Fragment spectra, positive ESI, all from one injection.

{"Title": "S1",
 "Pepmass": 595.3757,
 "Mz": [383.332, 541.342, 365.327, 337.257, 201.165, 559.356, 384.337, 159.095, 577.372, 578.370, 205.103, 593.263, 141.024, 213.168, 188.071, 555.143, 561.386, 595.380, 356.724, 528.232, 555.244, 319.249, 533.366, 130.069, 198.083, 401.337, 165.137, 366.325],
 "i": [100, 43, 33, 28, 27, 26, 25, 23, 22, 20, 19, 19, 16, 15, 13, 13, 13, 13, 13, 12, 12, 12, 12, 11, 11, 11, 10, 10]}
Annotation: Tentatively Trp-CA, CC(CCC(=O)NC(Cc1c[nH]c2ccccc12)C(=O)O)C1CCC2C3C(O)CC4CC(O)CCC4(C)C3CC(O)C12C or a related isomer (C35H50N2O6, [M+H]+). Eluted at 4.8 min.
Ranked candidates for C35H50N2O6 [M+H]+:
  Trp-CA, CC(CCC(=O)NC(Cc1c[nH]c2ccccc12)C(=O)O)C1CCC2C3C(O)CC4CC(O)CCC4(C)C3CC(O)C12C 10%
  CC(CCC(=O)n1cc(CC(N)C(=O)O)c2ccccc21)C1CCC2C3C(O)CC4CC(O)CCC4(C)C3CC(O)C12C 3%
  other 87%
Annotated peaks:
  188.071: C11H10NO2+
  201.165: C15H21+
  205.103: C16H13+
  319.249: C17H35O5+
  337.257: C24H33O+
  559.356: C35H47N2O4+ (loss of 2 H2O)
  577.372: C35H49N2O5+ (loss of H2O)
  595.380: precursor

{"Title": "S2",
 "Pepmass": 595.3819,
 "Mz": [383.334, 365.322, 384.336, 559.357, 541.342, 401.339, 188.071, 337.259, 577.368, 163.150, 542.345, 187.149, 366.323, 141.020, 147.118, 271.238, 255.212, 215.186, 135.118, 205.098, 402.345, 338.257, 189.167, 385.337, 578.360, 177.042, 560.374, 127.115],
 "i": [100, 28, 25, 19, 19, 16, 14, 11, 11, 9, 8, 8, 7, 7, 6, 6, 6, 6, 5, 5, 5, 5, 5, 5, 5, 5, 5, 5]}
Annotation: Composition C33H55O9+; not identified further. This scan alone may not settle the call. Eluted at 4.8 min.
Annotated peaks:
  135.118: C10H15+
  141.020: C6H5O4+
  147.118: C11H15+
  163.150: C12H19+
  187.149: C14H19+
  255.212: C19H27+
  337.259: C17H37O6+
  365.322: C27H41+
  383.334: C27H43O+
  541.342: C29H49O9+ (loss of C4H6)

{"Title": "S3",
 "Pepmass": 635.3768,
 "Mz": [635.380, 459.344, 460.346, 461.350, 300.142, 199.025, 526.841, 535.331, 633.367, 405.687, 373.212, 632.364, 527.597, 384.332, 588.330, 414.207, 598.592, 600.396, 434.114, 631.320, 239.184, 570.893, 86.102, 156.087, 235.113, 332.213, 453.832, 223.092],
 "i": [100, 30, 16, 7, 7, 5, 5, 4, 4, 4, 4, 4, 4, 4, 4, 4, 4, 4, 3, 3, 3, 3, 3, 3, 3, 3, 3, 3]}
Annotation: Ion formula probably C33H56NaO10+. This scan alone may not settle the call. Eluted at 4.8 min.

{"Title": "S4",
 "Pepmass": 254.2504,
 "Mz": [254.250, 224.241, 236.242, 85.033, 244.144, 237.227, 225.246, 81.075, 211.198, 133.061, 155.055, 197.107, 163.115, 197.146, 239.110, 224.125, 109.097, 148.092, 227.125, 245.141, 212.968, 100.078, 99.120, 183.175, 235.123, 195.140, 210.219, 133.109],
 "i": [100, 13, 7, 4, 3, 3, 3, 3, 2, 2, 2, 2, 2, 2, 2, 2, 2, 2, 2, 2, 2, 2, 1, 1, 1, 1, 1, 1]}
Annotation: Ion formula probably C16H32NO+. This scan alone may not settle the call. Eluted at 4.8 min.

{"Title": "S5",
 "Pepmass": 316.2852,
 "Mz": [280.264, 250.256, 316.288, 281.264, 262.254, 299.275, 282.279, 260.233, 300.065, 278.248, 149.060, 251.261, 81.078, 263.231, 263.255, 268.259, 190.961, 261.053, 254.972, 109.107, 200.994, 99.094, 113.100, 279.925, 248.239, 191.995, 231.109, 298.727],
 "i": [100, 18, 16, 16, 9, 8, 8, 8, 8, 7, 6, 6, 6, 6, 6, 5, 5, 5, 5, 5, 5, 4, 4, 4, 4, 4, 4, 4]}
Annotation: Ion formula probably C18H38NO3+. Eluted at 4.8 min.
Annotated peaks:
  248.239: C17H30N+ (loss of CH8O3)
  250.256: C17H32N+ (loss of CH6O3)
  262.254: C18H32N+ (loss of 3 H2O)
  280.264: C18H34NO+ (loss of 2 H2O)
  316.288: precursor

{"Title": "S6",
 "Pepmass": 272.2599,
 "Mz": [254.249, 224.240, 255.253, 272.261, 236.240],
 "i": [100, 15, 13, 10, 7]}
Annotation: Composition C16H34NO2+; not identified further. This scan alone may not settle the call. Eluted at 4.9 min.
Annotated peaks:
  224.240: C15H30N+ (loss of CH4O2)
  236.240: C16H30N+ (loss of 2 H2O)
  254.249: C16H32NO+ (loss of H2O)
  272.261: precursor

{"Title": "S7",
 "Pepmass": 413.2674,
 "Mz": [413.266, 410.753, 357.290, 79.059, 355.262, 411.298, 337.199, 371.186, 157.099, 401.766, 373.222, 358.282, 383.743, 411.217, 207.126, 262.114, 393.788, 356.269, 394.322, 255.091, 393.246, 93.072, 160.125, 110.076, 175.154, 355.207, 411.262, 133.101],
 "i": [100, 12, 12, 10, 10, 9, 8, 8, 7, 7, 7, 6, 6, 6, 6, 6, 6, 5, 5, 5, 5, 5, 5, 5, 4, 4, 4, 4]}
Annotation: Ion formula probably C24H38NaO4+. This scan alone may not settle the call. Eluted at 4.9 min.

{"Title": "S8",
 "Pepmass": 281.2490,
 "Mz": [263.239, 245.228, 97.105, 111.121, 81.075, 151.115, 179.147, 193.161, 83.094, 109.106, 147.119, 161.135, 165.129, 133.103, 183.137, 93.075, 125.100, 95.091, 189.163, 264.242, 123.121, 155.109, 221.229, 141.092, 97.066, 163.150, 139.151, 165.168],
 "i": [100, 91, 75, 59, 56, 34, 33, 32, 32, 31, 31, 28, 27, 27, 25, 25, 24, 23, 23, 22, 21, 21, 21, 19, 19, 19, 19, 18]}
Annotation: Composition C18H33O2+; not identified further. Much of the strong signal is not assigned to this ion. Eluted at 4.9 min.

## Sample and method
Organism or sample type: Homo sapiens
Mass spectrometer: impact
Sample: material: feces; clinical group: healthy; method: C18 reverse phase, ESI positive, Maxis Impact HD; time: day 2; extract: ethanol-water (9:1)
Data set: Malawi Legume Study
